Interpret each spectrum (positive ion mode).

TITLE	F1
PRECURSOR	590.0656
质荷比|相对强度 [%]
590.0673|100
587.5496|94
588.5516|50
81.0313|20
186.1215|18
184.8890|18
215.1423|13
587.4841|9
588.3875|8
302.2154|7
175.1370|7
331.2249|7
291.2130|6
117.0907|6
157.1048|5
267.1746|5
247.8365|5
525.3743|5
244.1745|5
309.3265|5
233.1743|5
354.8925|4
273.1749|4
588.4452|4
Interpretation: Reads as inorganic or metal-containing ion. Confidence 0.80. RT 8.8 min.

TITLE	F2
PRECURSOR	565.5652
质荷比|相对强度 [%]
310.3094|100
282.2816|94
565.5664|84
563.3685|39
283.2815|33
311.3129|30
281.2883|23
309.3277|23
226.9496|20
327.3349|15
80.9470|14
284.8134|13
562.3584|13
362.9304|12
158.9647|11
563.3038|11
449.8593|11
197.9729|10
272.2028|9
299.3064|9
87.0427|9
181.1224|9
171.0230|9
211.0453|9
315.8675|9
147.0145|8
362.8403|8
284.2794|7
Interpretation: Best ion formula, uncertain: C36H73N2O2+. A better scan would help confirm this. Confidence 0.77. RT 8.8 min.
Structure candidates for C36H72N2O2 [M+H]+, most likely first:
  0.25 N-[2-(hexadecanoylamino)ethyl]octadecanamide, CCCCCCCCCCCCCCCCCC(=O)NCCNC(=O)CCCCCCCCCCCCCCC
  0.12 N-[4-(hexadecanoylamino)butyl]hexadecanamide, CCCCCCCCCCCCCCCC(=O)NCCCCNC(=O)CCCCCCCCCCCCCCC
  0.63 not listed
Peak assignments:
  181.1224: C11H17O2+
  282.2816: C18H36NO+
  299.3064: C18H39N2O+
  309.3277: C20H41N2+
  310.3094: C20H40NO+
  327.3349: C20H43N2O+
  565.5664: C36H73N2O2+ precursor

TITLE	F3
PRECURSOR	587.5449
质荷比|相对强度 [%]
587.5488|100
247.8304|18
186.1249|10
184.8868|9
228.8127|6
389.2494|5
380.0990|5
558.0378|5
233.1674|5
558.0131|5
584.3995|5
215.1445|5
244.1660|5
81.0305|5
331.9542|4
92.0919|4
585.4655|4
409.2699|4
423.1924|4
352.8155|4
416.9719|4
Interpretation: Best ion formula, uncertain: C36H72N2NaO2+. This ion alone may not settle the call. RT 8.8 min.

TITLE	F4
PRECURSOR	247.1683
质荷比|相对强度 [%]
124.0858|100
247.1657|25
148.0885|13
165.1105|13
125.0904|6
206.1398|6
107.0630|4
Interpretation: Best ion formula, uncertain: C12H19N6+. Confidence 0.74. RT 8.8 min.
Peak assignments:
  124.0858: C6H10N3+
  206.1398: C10H16N5+ (loss of C2H3N)
  247.1657: C12H19N6+ precursor

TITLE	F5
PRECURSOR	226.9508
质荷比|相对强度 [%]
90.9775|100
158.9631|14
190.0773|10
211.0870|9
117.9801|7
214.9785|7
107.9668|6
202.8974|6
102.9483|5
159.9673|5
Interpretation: Probably not a sample metabolite as such: salt cluster ion, C3HO4F3Na3+. A better scan would help confirm this. Confidence 0.95. RT 8.9 min.

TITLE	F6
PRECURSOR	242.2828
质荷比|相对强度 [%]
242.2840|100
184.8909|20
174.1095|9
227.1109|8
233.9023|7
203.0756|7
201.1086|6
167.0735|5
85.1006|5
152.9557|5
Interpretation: Composition C16H36N+; not identified further. A better scan would help confirm this. RT 8.9 min.

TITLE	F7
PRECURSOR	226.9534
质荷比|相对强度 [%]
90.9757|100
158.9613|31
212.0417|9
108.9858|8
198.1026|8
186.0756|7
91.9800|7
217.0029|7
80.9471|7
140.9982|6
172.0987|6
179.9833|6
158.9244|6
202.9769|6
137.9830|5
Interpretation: Probably not a sample metabolite as such: salt cluster ion, C3HO4F3Na3+. Confidence 0.97. RT 8.9 min.

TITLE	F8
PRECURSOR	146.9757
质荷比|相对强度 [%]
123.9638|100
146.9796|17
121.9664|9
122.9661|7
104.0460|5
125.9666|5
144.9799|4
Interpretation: Reads as inorganic or metal-containing ion. Confidence 0.80. RT 8.9 min.

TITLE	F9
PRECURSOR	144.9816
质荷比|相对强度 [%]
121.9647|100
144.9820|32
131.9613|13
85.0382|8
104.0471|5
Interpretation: Reads as inorganic or metal-containing ion. Confidence 0.80. RT 8.9 min.

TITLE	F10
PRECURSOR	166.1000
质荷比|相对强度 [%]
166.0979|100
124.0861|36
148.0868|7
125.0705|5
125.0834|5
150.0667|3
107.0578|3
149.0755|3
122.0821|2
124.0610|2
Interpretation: Ion C8H12N3O+, likely [M+H]+ of C8H11N3O; structure open. Confidence 0.80. RT 9.0 min.
Structure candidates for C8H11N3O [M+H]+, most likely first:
  0.06 N-(2,4-diaminophenyl)acetamide, CC(=O)Nc1ccc(N)cc1N
  0.05 CC(=O)Nc1ccc(C)c(N)n1 (in silico)
  0.04 CC(=O)Nc1nc(N)ccc1C (in silico)
  0.04 CC(=O)Nc1cc(C)cc(N)n1 (in silico)
  0.81 not listed
Peak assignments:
  124.0861: C6H10N3+ (loss of C2H2O)
  125.0705: C6H9N2O+ (loss of C2H3N)
  148.0868: C8H10N3+ (loss of H2O)
  150.0667: C7H8N3O+ (loss of CH4)
  166.0979: C8H12N3O+ precursor

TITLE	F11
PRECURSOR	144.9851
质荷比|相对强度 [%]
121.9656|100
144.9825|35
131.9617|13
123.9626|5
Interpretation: Best ion formula, uncertain: C5H2N2NaS+. Some main peaks are unassigned, so the spectrum may be mixed. RT 9.1 min.

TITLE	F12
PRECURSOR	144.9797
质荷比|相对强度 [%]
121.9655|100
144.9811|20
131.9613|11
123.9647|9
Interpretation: Reads as inorganic or metal-containing ion. Confidence 0.80. RT 9.1 min.

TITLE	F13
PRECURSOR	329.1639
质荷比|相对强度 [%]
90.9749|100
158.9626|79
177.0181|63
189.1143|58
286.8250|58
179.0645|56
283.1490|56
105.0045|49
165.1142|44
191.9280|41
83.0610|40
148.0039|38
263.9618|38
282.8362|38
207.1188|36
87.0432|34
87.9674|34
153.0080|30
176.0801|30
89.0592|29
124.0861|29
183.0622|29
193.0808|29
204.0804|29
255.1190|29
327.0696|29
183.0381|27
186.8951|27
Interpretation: By mass alone: 89.0592 C4H9O2+, 87.0432 C4H7O2+, 83.0610 C4H7N2+. RT 9.1 min.

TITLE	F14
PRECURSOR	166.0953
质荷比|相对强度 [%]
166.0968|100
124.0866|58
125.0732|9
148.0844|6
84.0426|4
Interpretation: Formula candidates: C6H13N3NaO+, score 0.12. Neutral losses: H2O to 148.0844. RT 9.2 min.

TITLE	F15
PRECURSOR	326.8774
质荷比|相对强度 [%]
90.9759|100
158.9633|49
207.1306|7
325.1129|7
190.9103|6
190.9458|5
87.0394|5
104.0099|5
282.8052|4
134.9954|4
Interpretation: Reads as inorganic or metal-containing ion. Confidence 0.80. RT 9.2 min.

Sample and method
Mass spectrometer: impact
This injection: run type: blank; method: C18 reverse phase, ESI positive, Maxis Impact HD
Dataset: Malawi Legume Study
